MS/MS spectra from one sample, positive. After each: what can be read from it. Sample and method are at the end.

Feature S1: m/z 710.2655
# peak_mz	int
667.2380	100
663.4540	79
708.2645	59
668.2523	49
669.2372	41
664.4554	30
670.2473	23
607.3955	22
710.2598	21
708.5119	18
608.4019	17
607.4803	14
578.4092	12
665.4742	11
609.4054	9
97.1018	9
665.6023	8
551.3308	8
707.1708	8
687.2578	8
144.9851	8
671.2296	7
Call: Precursor loses C2H2O to 668.2523. Low-mass fragments fit 97.1018 C7H13+. Elutes at 694 s.

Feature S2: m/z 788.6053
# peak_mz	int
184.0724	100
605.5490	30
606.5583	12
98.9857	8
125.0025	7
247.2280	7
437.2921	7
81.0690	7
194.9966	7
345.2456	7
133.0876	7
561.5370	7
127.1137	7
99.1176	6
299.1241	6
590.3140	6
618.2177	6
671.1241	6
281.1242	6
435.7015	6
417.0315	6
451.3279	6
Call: Low-mass fragments fit 99.1176 C7H15+. Elutes at 499 s.

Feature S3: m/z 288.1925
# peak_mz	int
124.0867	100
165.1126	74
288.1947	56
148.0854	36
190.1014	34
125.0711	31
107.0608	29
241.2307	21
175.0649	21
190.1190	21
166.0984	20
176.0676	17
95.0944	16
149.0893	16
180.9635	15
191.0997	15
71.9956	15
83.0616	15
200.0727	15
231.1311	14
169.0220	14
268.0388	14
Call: Candidate ion formulas, none certain: C13H26N3O4+, score 0.20. Elutes at 800 s.

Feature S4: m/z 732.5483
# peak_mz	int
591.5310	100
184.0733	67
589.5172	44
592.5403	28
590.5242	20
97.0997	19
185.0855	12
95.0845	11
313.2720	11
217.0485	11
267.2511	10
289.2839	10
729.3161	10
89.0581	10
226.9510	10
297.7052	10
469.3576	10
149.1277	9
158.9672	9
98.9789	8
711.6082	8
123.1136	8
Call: Tentative composition C40H79NO8P+. Elutes at 788 s.
Fragment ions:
95.0845 C7H11+
184.0733 C5H15NO4P+
313.2720 C19H37O3+
589.5172 C38H69O4+
590.5242 C34H73NO4P+
591.5310 C38H71O4+
592.5403 C34H75NO4P+

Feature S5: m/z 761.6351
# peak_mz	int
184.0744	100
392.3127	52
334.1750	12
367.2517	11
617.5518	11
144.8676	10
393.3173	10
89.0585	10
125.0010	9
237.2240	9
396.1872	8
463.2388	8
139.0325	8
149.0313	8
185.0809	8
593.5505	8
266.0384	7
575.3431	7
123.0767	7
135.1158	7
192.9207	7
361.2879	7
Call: Low-mass fragments fit 89.0585 C4H9O2+. Elutes at 480 s.

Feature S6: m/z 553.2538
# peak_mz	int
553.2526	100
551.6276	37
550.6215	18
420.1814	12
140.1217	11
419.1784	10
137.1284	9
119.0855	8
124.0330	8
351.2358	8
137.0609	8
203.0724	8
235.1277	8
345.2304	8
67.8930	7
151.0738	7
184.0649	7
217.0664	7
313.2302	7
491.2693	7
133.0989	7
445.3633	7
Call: Low-mass fragments fit 119.0855 C9H11+. Elutes at 525 s.

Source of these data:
Source: Pseudomonas aeruginosa
Instrument: maXis
Strain: PACF09
Treatment: bicarbonate
Title: Bicarbonate and Pseudomonas 3D
